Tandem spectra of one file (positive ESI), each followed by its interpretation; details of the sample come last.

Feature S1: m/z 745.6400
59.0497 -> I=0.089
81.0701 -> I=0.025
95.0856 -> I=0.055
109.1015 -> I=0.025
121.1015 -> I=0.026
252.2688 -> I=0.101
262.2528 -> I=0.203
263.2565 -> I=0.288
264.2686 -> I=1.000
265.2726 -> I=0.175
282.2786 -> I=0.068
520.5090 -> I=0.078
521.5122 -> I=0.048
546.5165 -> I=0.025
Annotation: Low-mass fragments fit 95.0856 C7H11+, 59.0497 C3H7O+. No confident formula. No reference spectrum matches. Eluted at 6.2 min.

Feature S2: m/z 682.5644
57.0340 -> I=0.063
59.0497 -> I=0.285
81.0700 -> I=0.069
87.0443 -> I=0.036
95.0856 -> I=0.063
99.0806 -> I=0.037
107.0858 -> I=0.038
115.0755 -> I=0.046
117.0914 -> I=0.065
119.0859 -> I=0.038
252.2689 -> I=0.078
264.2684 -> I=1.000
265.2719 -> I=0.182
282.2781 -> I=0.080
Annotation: Low-mass fragments fit 117.0914 C6H13O2+, 95.0856 C7H11+, 81.0700 C6H9+, 59.0497 C3H7O+, 57.0340 C3H5O+. Ranked ion formulas (unconfirmed): C40H76NO7+, score 0.33. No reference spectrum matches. Eluted at 6.2 min.

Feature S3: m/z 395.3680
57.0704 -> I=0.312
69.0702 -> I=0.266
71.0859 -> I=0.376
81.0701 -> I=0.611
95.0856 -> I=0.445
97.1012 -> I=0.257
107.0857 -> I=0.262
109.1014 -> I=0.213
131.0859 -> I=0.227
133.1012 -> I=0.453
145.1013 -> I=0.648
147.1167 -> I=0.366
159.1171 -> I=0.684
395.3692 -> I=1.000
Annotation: Ion C29H47+, likely [M+H-2H2O]+ of C29H50O2; structure open. Eluted at 6.2 min.
Peak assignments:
  57.0704 C4H9+
  69.0702 C5H9+
  71.0859 C5H11+
  81.0701 C6H9+
  95.0856 C7H11+
  97.1012 C7H13+
  107.0857 C8H11+
  109.1014 C8H13+
  131.0859 C10H11+
  133.1012 C10H13+
  145.1013 C11H13+
  147.1167 C11H15+
  159.1171 C12H15+
  395.3692 C29H47+ (precursor)

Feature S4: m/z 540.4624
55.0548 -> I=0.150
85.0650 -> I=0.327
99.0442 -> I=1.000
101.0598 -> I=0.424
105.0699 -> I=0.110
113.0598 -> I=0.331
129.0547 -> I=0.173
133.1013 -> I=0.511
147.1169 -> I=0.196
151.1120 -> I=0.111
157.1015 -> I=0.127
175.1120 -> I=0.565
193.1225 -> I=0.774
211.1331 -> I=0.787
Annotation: Ion formula probably C32H62NO5+. Eluted at 6.2 min.
Peak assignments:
  55.0548 C4H7+
  85.0650 C5H9O+
  99.0442 C5H7O2+
  101.0598 C5H9O2+
  105.0699 C8H9+
  113.0598 C6H9O2+
  129.0547 C6H9O3+
  133.1013 C10H13+
  147.1169 C11H15+
  151.1120 C10H15O+
  157.1015 C12H13+
  175.1120 C12H15O+
  193.1225 C12H17O2+
  211.1331 C12H19O3+

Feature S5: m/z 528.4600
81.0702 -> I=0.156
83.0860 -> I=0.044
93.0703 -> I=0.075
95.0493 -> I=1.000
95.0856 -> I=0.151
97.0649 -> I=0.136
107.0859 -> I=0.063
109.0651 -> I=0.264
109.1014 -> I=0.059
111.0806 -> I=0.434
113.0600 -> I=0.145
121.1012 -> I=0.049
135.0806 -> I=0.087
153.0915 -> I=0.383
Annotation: Ranked ion formulas (unconfirmed): C31H62NO5+, score 0.55. Top candidate: [M+NH4]+ of C31H58O5. Assuming C31H62NO5+: peaks explained: 153.0915 C9H13O2+, 135.0806 C9H11O+, 113.0600 C6H9O2+, 111.0806 C7H11O+, 109.1014 C8H13+, 109.0651 C7H9O+, 107.0859 C8H11+, 97.0649 C6H9O+, 95.0856 C7H11+, 95.0493 C6H7O+, 93.0703 C7H9+, 83.0860 C6H11+, 81.0702 C6H9+. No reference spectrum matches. Eluted at 6.2 min.

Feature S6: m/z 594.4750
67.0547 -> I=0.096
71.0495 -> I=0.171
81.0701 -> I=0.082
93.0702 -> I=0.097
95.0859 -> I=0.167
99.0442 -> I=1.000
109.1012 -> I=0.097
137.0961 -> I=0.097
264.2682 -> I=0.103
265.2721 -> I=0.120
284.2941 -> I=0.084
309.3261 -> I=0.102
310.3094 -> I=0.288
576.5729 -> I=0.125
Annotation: Low-mass fragments fit 109.1012 C8H13+, 95.0859 C7H11+, 93.0702 C7H9+, 81.0701 C6H9+, 67.0547 C5H7+. No confident formula. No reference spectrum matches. Eluted at 6.2 min.

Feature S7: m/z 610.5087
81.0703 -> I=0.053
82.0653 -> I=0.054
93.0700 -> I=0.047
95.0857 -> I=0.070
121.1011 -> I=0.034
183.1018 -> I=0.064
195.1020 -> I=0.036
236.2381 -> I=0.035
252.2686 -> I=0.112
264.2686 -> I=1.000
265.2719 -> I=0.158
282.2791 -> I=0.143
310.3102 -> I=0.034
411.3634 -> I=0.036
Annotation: Low-mass fragments fit 95.0857 C7H11+, 82.0653 C5H8N+, 81.0703 C6H9+. No confident formula. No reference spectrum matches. Eluted at 6.2 min.

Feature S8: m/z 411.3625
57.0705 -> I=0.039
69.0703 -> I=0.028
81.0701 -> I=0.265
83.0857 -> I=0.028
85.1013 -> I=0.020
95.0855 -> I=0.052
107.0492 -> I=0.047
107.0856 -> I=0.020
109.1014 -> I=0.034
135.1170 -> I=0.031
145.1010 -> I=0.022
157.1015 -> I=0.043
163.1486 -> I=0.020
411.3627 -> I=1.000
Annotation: Ion C29H47O+, likely [M+H]+ of C29H46O; structure open. Eluted at 6.2 min.
Ranked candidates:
  Stigmasta-3,5-dien-7-one, CCC(CCC(C)C1CCC2C3C(=O)C=C4C=CCCC4(C)C3CCC12C)C(C)C as [M+H]+ (0.32)
  CCC(CCC(C)C1CCC2C3C(=O)C=C4CC(O)CCC4(C)C3CCC12C)C(C)C as [M+H-H2O]+ (0.06)
  Stigmasta-4,6-dien-3-one, CCC(CCC(C)C1CCC2C3C=CC4=CC(=O)CCC4(C)C3CCC12C)C(C)C as [M+H]+ (0.04)
  other (0.58)
Peak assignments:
  57.0705 C4H9+
  69.0703 C5H9+
  81.0701 C6H9+
  83.0857 C6H11+
  85.1013 C6H13+
  95.0855 C7H11+
  107.0492 C7H7O+
  107.0856 C8H11+
  109.1014 C8H13+
  135.1170 C10H15+
  145.1010 C11H13+
  157.1015 C12H13+
  163.1486 C12H19+
  411.3627 C29H47O+ (precursor)

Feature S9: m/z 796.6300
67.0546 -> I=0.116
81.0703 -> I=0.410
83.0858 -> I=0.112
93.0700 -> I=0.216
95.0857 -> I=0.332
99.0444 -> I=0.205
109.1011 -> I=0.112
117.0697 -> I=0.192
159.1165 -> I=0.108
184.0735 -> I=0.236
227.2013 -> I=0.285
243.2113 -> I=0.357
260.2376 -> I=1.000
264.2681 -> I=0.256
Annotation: A weak lead: HexCer 40:3;O3, C46H85NO9, [M+H]+. Eluted at 6.3 min.
Peak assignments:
  67.0546 C5H7+
  81.0703 C6H9+
  83.0858 C6H11+
  93.0700 C7H9+
  95.0857 C7H11+
  99.0444 C5H7O2+
  109.1011 C8H13+
  117.0697 C9H9+
  159.1165 C12H15+
  184.0735 C9H12O4+•
  227.2013 C14H27O2+
  243.2113 C18H27+
  260.2376 C18H30N+
  264.2681 C18H34N+

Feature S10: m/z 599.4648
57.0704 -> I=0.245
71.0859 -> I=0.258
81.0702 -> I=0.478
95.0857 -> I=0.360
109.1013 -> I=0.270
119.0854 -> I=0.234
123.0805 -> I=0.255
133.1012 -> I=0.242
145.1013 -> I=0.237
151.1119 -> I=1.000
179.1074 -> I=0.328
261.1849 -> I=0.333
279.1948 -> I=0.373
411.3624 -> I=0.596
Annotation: Ion formula probably C38H63O5+. This scan alone may not settle the call. Eluted at 6.3 min.
Ranked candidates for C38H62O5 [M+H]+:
  CCC(CCC(C)C1CCC2C3C(=O)C=C4CC(OC(=O)CCCCCCCC(=O)O)CCC4(C)C3CCC12C)C(C)C (in silico) (0.10)
  CCCCCCCCCCCCC=CC12C(=O)OC3(C)OC4(C)OC(=O)C(=CC1CCCCCCCCCCCC)C4C32 (0.05)
  other (0.85)
Peak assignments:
  57.0704 C4H9+
  71.0859 C5H11+
  81.0702 C6H9+
  95.0857 C7H11+
  109.1013 C8H13+
  119.0854 C9H11+
  123.0805 C8H11O+
  133.1012 C10H13+
  145.1013 C11H13+
  151.1119 C10H15O+
  179.1074 C11H15O2+
  261.1849 C17H25O2+
  279.1948 C17H27O3+
  411.3624 C29H47O+

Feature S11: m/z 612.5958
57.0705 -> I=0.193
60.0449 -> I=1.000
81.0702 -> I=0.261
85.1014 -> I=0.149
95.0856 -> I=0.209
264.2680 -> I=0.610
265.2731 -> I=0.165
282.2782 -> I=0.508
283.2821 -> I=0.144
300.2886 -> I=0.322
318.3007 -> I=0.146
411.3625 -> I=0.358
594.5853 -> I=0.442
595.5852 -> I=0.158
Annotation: A weak lead: Cer 38:0;O3, C38H77NO4, [M+H]+. Eluted at 6.3 min.
Peak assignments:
  57.0705 C4H9+
  60.0449 C2H6NO+
  81.0702 C6H9+
  85.1014 C6H13+
  95.0856 C7H11+
  264.2680 C18H34N+
  282.2782 C18H36NO+
  300.2886 C18H38NO2+
  318.3007 C18H40NO3+
  594.5853 C38H76NO3+

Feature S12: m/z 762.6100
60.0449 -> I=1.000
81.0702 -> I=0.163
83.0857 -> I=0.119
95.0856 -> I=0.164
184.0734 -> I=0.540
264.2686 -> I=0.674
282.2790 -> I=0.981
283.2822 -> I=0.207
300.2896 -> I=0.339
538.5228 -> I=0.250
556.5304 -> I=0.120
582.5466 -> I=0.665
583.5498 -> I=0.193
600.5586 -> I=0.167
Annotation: Mass differences fit C6H10O5 to 600.5586, C6H12O6 to 582.5466. Low-mass fragments fit 95.0856 C7H11+, 83.0857 C6H11+, 81.0702 C6H9+, 60.0449 C2H6NO+. No confident formula. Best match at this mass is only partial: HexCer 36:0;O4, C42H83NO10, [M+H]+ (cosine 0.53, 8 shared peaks). Eluted at 6.3 min.

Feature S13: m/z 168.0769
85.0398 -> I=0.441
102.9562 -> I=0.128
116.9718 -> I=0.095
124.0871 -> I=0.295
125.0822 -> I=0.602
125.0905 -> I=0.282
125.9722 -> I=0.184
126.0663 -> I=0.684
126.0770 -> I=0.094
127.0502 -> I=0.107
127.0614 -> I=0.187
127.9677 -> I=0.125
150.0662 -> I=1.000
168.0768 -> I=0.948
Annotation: Ion C7H10N3O2+, likely [M+H]+ of C7H9N3O2; structure open. Eluted at 6.3 min.
Peak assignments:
  85.0398 C3H5N2O+
  124.0871 C6H10N3+
  126.0663 C5H8N3O+
  127.0502 C5H7N2O2+
  150.0662 C7H8N3O+
  168.0768 C7H10N3O2+ (precursor)

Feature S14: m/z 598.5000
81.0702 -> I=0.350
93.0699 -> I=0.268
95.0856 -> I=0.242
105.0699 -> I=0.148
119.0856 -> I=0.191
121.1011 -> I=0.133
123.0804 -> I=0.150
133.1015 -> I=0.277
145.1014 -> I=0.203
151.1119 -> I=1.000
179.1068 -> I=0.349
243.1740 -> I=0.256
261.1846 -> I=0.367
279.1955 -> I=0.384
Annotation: Ion formula probably C35H68NO6+. This scan alone may not settle the call. Eluted at 6.3 min.
Peak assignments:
  81.0702 C6H9+
  93.0699 C7H9+
  95.0856 C7H11+
  105.0699 C8H9+
  119.0856 C9H11+
  123.0804 C8H11O+
  133.1015 C10H13+
  145.1014 C11H13+
  151.1119 C10H15O+
  179.1068 C11H15O2+
  243.1740 C17H23O+
  261.1846 C17H25O2+
  279.1955 C17H27O3+

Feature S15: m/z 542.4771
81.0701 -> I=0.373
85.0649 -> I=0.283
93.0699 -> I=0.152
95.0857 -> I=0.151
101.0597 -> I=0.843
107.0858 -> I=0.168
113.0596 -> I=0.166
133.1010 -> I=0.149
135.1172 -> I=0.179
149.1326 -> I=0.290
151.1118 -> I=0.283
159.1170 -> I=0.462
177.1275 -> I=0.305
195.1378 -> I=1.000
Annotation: Ranked ion formulas (unconfirmed): C32H64NO5+, score 0.75. Top candidate: [M+NH4]+ of C32H60O5. Assuming C32H64NO5+: fragments: 195.1378 C12H19O2+, 177.1275 C12H17O+, 159.1170 C12H15+, 151.1118 C10H15O+, 149.1326 C11H17+, 135.1172 C10H15+, 133.1010 C10H13+, 113.0596 C6H9O2+, 107.0858 C8H11+, 101.0597 C5H9O2+, 95.0857 C7H11+, 93.0699 C7H9+, 85.0649 C5H9O+, 81.0701 C6H9+. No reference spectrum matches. Eluted at 6.3 min.

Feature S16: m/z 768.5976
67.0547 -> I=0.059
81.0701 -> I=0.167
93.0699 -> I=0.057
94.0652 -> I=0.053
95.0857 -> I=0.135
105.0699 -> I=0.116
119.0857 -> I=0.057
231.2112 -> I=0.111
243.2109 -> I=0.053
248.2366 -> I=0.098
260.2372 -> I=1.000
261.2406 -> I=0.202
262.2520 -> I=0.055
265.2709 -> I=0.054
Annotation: A weak lead: HexCer 38:3;O3, C44H81NO9, [M+H]+. This scan alone may not settle the call. Eluted at 6.3 min.
Peak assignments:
  67.0547 C5H7+
  81.0701 C6H9+
  93.0699 C7H9+
  94.0652 C6H8N+
  95.0857 C7H11+
  105.0699 C8H9+
  119.0857 C9H11+
  231.2112 C17H27+
  243.2109 C18H27+
  248.2366 C17H30N+
  260.2372 C18H30N+
  262.2520 C18H32N+

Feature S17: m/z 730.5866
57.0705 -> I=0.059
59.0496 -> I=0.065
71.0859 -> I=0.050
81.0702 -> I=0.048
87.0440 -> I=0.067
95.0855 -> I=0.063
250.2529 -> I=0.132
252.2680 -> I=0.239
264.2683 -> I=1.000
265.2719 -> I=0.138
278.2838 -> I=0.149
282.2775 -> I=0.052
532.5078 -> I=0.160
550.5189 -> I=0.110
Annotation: Low-mass fragments fit 95.0855 C7H11+, 87.0440 C4H7O2+, 59.0496 C3H7O+, 57.0705 C4H9+. Ranked ion formulas (unconfirmed): C41H80NO9+, score 0.26. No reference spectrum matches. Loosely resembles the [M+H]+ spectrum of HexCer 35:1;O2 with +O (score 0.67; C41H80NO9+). Eluted at 6.3 min.

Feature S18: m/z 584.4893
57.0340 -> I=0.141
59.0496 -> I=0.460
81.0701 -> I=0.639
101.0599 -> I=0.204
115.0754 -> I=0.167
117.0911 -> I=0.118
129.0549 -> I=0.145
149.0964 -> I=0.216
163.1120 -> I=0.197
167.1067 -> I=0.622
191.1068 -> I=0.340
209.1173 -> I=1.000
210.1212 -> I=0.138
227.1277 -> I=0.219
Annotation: Ranked ion formulas (unconfirmed): C34H66NO6+, score 0.73. Top candidate: [M+NH4]+ of C34H62O6. Assuming C34H66NO6+: fragment formulas: 227.1277 C12H19O4+, 209.1173 C12H17O3+, 191.1068 C12H15O2+, 167.1067 C10H15O2+, 163.1120 C11H15O+, 149.0964 C10H13O+, 129.0549 C6H9O3+, 117.0911 C6H13O2+, 115.0754 C6H11O2+, 101.0599 C5H9O2+, 81.0701 C6H9+, 59.0496 C3H7O+, 57.0340 C3H5O+. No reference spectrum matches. Eluted at 6.3 min.

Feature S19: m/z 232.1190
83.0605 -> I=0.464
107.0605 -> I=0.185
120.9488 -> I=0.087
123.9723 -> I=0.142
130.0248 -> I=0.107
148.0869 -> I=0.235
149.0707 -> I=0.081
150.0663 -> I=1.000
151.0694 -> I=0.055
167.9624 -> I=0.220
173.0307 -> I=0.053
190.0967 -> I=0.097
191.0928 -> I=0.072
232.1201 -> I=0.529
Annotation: Ion C11H14N5O+, likely [M+H]+ of C11H13N5O; structure open. Eluted at 6.3 min.
Peak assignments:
  83.0605 C4H7N2+
  107.0605 C6H7N2+
  148.0869 C8H10N3+
  149.0707 C8H9N2O+
  150.0663 C7H8N3O+
  190.0967 C10H12N3O+
  191.0928 C9H11N4O+
  232.1201 C11H14N5O+ (precursor)

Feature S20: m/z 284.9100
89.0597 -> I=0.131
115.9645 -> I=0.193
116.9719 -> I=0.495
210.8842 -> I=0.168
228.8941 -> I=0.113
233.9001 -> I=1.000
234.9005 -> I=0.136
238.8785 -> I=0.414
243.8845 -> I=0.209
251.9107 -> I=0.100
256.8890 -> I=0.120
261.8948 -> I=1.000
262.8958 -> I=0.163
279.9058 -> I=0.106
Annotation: Reads as inorganic or metal-containing ion. Eluted at 6.4 min.

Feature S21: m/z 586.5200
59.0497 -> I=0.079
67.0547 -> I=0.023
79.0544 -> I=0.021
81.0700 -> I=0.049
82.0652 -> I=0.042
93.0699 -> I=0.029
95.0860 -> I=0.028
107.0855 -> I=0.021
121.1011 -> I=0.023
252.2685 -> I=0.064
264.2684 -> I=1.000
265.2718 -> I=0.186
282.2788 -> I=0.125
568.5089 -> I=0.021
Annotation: A weak lead: Cer 38:5;O2, C38H67NO3, [M+H]+. Eluted at 6.4 min.
Peak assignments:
  59.0497 C3H7O+
  81.0700 C6H9+
  82.0652 C5H8N+
  252.2685 C17H34N+
  264.2684 C18H34N+
  282.2788 C18H36NO+

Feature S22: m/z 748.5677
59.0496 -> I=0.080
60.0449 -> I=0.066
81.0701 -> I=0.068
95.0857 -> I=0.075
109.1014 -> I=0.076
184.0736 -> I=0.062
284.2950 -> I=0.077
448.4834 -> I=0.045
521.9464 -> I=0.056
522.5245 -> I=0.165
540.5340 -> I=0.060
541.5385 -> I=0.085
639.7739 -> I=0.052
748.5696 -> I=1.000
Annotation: Low-mass fragments fit 109.1014 C8H13+, 95.0857 C7H11+, 81.0701 C6H9+, 60.0449 C2H6NO+, 59.0496 C3H7O+. No confident formula. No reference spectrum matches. Eluted at 6.4 min.

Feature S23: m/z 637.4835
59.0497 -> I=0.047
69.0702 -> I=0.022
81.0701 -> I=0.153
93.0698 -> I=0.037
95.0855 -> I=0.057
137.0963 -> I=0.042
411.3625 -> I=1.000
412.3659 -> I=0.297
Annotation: Low-mass fragments fit 95.0855 C7H11+, 81.0701 C6H9+. No confident formula. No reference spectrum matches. Eluted at 6.4 min.

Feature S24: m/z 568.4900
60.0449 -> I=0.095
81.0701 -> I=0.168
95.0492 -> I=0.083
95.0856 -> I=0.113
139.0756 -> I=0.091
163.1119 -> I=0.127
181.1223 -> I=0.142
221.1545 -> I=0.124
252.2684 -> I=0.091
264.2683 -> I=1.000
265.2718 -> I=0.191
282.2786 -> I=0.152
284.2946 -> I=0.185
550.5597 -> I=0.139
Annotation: Low-mass fragments fit 95.0856 C7H11+, 81.0701 C6H9+, 60.0449 C2H6NO+. Ranked ion formulas (unconfirmed): C34H66NO5+, score 0.30. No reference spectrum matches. Eluted at 6.4 min.

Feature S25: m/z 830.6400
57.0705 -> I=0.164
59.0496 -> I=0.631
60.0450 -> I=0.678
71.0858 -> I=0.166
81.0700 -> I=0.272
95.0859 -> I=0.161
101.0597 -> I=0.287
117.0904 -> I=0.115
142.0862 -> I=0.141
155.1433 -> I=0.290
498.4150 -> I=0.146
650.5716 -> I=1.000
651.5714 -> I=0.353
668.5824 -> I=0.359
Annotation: Low-mass fragments fit 95.0859 C7H11+, 81.0700 C6H9+, 71.0858 C5H11+, 60.0450 C2H6NO+, 59.0496 C3H7O+, 57.0705 C4H9+. No confident formula. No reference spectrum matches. Eluted at 6.4 min.

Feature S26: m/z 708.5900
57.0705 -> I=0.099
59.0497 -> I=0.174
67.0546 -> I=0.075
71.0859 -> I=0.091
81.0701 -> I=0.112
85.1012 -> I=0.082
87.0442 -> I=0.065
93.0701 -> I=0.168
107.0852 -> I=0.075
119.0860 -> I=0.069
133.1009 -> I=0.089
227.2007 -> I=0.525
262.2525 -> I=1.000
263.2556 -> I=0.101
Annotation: Low-mass fragments fit 133.1009 C10H13+, 119.0860 C9H11+, 107.0852 C8H11+, 93.0701 C7H9+, 87.0442 C4H7O2+, 85.1012 C6H13+, 81.0701 C6H9+, 71.0859 C5H11+, 67.0546 C5H7+, 59.0497 C3H7O+, 57.0705 C4H9+. No confident formula. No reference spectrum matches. Eluted at 6.4 min.

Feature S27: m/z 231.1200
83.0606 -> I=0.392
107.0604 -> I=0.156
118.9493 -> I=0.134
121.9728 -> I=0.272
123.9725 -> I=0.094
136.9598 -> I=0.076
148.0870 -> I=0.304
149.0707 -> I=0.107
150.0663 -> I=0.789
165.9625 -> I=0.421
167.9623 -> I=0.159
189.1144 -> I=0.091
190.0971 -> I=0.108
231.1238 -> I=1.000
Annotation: Low-mass fragments fit 107.0604 C6H7N2+, 83.0606 C4H7N2+. No confident formula. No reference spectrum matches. Eluted at 6.4 min.

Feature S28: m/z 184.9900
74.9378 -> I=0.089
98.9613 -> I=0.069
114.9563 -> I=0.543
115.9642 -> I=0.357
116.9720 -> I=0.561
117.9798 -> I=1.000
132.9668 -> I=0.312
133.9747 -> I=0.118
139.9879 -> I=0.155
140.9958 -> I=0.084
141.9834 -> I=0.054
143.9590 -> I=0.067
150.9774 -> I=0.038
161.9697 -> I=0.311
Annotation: Reads as inorganic or metal-containing ion. Eluted at 6.4 min.

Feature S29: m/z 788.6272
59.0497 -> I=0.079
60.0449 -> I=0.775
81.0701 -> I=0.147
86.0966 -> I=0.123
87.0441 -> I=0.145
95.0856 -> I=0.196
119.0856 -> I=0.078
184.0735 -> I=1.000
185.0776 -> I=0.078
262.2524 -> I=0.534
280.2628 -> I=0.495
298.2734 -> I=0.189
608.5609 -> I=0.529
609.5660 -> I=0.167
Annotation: Mass differences fit C6H12O6 to 608.5609. Low-mass fragments fit 119.0856 C9H11+, 95.0856 C7H11+, 87.0441 C4H7O2+, 86.0966 C5H12N+, 81.0701 C6H9+, 60.0449 C2H6NO+, 59.0497 C3H7O+. No confident formula. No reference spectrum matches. Eluted at 6.4 min.

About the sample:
Sample origin: Homo sapiens
Mass spectrometer: Q Exactive
Material: feces
Extract: ethanol-water (9:1)
Method: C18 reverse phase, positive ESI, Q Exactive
Time: day 2
